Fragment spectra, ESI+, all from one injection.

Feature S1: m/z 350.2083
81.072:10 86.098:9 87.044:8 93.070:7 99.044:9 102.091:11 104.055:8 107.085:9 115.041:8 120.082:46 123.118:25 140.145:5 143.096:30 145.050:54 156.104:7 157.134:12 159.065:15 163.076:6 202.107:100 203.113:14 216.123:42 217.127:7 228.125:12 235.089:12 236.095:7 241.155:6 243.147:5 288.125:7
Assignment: By mass alone: 145.050 C6H9O4+, 123.118 C9H15+, 120.082 C8H10N+, 102.091 C5H12NO+, 99.044 C5H7O2+, 93.070 C7H9+, 87.044 C4H7O2+. Possible markers: 120.082 (phenylalanine immonium). No confident formula. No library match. Eluted at 222 s.

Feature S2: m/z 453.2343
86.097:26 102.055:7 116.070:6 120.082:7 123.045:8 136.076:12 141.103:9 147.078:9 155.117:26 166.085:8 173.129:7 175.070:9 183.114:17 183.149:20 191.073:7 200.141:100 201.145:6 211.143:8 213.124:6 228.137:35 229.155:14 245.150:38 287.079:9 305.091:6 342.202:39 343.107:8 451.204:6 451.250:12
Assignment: By mass alone: 173.129 C8H17N2O2+, 141.103 C7H13N2O+, 123.045 C7H7O2+, 120.082 C8H10N+, 102.055 C4H8NO2+, 86.097 C5H12N+. Possible markers: 86.097 (leucine or isoleucine immonium). No confident formula. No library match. Eluted at 224 s.

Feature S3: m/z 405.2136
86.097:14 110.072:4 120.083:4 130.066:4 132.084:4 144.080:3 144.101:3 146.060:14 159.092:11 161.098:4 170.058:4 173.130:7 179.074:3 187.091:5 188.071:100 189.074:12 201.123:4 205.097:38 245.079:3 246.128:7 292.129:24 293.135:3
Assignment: Tentatively CCC(C)C(N)C(=O)NC(CO)C(=O)NC(Cc1c[nH]c2ccccc12)C(=O)O or a related isomer (C20H28N4O5, [M+H]+). Eluted at 226 s.
Ranked candidates for C20H28N4O5 [M+H]+: CCC(C)C(N)C(=O)NC(CO)C(=O)NC(Cc1c[nH]c2ccccc12)C(=O)O (0.06); CC(C)CC(N)C(=O)NC(CO)C(=O)NC(Cc1c[nH]c2ccccc12)C(=O)O (0.05); something else (0.89)
Peak formulas, by exact mass: 86.097: C5H12N+; 130.066: C9H8N+; 146.060: C9H8NO+; 159.092: C10H11N2+; 188.071: C11H10NO2+; 205.097: C11H13N2O2+

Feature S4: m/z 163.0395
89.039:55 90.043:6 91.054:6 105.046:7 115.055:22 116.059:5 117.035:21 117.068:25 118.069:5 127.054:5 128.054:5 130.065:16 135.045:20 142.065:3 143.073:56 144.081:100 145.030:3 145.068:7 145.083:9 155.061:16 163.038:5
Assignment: Best ion formula, uncertain: C9H7O3+. Some main peaks are unassigned, so the spectrum may be mixed. Eluted at 233 s.

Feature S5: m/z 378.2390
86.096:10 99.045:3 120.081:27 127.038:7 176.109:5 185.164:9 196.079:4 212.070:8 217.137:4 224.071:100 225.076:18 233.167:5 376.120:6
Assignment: By mass alone: 120.081 C8H10N+, 86.096 C5H12N+. Possible markers: 120.081 (phenylalanine immonium). No confident formula. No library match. Eluted at 234 s.

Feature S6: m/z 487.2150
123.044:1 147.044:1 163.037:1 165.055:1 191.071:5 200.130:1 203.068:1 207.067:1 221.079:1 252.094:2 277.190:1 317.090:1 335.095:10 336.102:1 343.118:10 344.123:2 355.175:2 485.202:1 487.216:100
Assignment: Best ion formula, uncertain: C21H36NaO11+. This ion alone may not settle the call. Eluted at 234 s.

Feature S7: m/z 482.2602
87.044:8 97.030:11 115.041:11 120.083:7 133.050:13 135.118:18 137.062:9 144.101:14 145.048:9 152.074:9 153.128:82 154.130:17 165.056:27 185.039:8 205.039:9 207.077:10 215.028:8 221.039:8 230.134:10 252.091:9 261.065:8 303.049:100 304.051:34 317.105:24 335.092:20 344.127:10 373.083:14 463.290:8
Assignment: C21H40NO11+; most likely C21H36O11 as [M+NH4]+. No structure assigned. Eluted at 235 s.

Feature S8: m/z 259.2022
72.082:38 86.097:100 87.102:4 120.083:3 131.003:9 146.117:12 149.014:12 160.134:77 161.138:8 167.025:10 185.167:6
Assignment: By mass alone: 160.134 C8H18NO2+, 86.097 C5H12N+. Possible markers: 86.097 (leucine or isoleucine immonium). No confident formula. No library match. Eluted at 238 s.

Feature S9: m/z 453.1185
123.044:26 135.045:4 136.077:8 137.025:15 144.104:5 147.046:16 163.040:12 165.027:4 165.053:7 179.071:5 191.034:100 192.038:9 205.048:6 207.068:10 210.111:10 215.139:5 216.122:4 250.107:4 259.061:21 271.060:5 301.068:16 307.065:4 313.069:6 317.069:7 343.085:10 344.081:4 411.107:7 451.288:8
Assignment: C24H21O9+; most likely C24H20O9 as [M+H]+. No structure assigned. This scan alone may not settle the call. Eluted at 240 s.
Ranked candidates for C24H20O9 [M+H]+: Cinchonain-Ib, O=C1CC(c2ccc(O)c(O)c2)c2c(cc(O)c3c2OC(c2ccc(O)c(O)c2)C(O)C3)O1 (0.47); cinchonain Id, O=C1CC(c2ccc(O)c(O)c2)c2c(O)cc3c(c2O1)CC(O)C(c1ccc(O)c(O)c1)O3 (0.03); O=C1CC(c2ccc(O)c(O)c2)c2c(cc3c(c2O)CC(O)C(c2ccc(O)c(O)c2)O3)O1 (0.03); something else (0.47)
Peak formulas, by exact mass: 123.044: C7H7O2+; 135.045: C8H7O2+; 137.025: C7H5O3+; 147.046: C9H7O2+; 163.040: C9H7O3+; 179.071: C10H11O3+; 191.034: C10H7O4+; 259.061: C14H11O5+

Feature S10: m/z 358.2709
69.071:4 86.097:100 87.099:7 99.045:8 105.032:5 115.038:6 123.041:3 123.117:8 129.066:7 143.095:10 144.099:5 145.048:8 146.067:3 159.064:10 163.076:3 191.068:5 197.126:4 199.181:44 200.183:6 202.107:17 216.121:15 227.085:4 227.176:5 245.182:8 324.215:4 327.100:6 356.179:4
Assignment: Tentatively Leu-Leu-Ile, CCC(C)C(NC(=O)C(CC(C)C)NC(=O)C(N)CC(C)C)C(=O)O or a related isomer (C18H35N3O4, [M+H]+). Eluted at 241 s.
Peak formulas, by exact mass: 86.097: C5H12N+; 99.045: C5H7O2+; 123.117: C9H15+; 129.066: C5H9N2O2+; 199.181: C11H23N2O+; 202.107: C9H16NO4+; 227.176: C12H23N2O2+

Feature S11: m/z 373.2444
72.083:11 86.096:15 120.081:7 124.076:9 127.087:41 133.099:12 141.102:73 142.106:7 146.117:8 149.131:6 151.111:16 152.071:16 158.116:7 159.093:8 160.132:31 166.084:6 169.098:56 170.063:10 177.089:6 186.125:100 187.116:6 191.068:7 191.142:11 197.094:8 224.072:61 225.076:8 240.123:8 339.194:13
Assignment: By mass alone: 169.098 C8H13N2O2+, 152.071 C8H10NO2+, 127.087 C6H11N2O+, 124.076 C7H10NO+, 120.081 C8H10N+, 86.096 C5H12N+. Possible markers: 86.096 (leucine or isoleucine immonium). No confident formula. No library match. Eluted at 241 s.

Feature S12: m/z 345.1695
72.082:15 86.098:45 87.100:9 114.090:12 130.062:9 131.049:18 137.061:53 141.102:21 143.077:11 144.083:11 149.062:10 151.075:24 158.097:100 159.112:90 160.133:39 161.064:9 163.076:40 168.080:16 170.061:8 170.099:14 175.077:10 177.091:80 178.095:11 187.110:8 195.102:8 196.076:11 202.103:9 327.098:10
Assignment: By mass alone: 158.097 C11H12N+, 137.061 C8H9O2+. No confident formula. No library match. Eluted at 244 s.

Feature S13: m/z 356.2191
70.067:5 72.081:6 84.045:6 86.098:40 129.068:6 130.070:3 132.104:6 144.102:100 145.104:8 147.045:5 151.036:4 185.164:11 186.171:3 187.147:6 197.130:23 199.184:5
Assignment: C17H30N3O5+; most likely C17H29N3O5 as [M+H]+. No structure assigned. Eluted at 245 s.
Peak formulas, by exact mass: 72.081: C4H10N+; 84.045: C4H6NO+; 86.098: C5H12N+; 144.102: C7H14NO2+; 147.045: C9H7O2+; 197.130: C10H17N2O2+

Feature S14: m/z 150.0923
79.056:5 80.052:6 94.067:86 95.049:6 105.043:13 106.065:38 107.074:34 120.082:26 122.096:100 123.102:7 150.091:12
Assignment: Best ion formula, uncertain: C9H12NO+. Eluted at 245 s.
Ranked candidates for C9H11NO [M+H]+: Cc1cc2n(c1C=O)CCC2 (0.11); N-(2,4-Dimethylphenyl)formamide, Cc1ccc(NC=O)c(C)c1 (0.05); Cc1cc(C=O)c2n1CCC2 (0.05); 4-(Dimethylamino)benzaldehyde, CN(C)c1ccc(C=O)cc1 (0.04); something else (0.75)
Peak formulas, by exact mass: 95.049: C6H7O+ (loss of C3H5N); 106.065: C7H8N+ (loss of C2H4O); 107.074: C7H9N+•; 120.082: C8H10N+ (loss of CH2O); 122.096: C8H12N+ (loss of CO); 150.091: precursor

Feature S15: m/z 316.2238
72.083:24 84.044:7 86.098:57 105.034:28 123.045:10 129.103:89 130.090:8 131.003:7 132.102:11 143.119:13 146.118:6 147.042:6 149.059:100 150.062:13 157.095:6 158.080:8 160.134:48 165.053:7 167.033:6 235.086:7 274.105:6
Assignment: By mass alone: 160.134 C8H18NO2+, 146.118 C7H16NO2+, 129.103 C6H13N2O+, 123.045 C7H7O2+. No confident formula. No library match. Eluted at 246 s.

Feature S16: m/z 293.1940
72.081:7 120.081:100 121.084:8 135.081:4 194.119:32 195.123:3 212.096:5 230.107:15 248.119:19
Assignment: By mass alone: 72.081 C4H10N+. No confident formula. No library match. Eluted at 249 s.

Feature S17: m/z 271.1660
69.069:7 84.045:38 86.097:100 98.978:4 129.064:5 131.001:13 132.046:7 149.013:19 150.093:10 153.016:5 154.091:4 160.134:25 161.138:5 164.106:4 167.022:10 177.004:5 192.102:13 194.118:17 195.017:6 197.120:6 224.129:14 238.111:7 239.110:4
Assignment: Best ion formula, uncertain: C13H23N2O4+. Eluted at 256 s.
Peak formulas, by exact mass: 84.045: C4H6NO+; 86.097: C5H12N+; 160.134: C8H18NO2+; 192.102: C11H14NO2+ (loss of C2H9NO2); 194.118: C11H16NO2+ (loss of C2H7NO2); 224.129: C12H18NO3+ (loss of CH5NO)

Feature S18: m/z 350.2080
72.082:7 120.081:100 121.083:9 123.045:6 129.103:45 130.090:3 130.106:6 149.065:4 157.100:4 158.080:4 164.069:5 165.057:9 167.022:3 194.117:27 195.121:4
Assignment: Best ion formula, uncertain: C18H28N3O4+. This ion alone may not settle the call. Eluted at 256 s.
Peak formulas, by exact mass: 120.081: C8H10N+; 123.045: C7H7O2+; 129.103: C6H13N2O+

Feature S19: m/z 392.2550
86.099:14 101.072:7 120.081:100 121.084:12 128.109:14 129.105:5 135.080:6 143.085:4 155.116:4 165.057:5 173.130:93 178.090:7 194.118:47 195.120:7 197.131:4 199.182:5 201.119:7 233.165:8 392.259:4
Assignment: Tentatively Phe-Leu-Ile, CCC(C)C(NC(=O)C(CC(C)C)NC(=O)C(N)Cc1ccccc1)C(=O)O or a related isomer (C21H33N3O4, [M+H]+). Eluted at 256 s.
Peak formulas, by exact mass: 101.072: C4H9N2O+; 120.081: C8H10N+; 135.080: C9H11O+; 173.130: C8H17N2O2+; 194.118: C11H16NO2+; 199.182: C11H23N2O+; 233.165: C14H21N2O+; 392.259: precursor

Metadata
Source given for the study: food metagenome
MS platform: maXis
Preparation in this study: Standard global foodomics ethanol extraction; C18 reversed-phase UHPLC; Bruker maXis Impact QTOF, positive polarity LC-MS/MS.
Beverage category: white wine
Extract: ethanol extraction
Method: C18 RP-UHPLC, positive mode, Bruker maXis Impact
Material: Lorimar 2015 Vineyard Blend (42% Grenache Blanc, 33% Viognier,25% Roussanne)-13.7% ABV
Title: GFOP beverage
Accession: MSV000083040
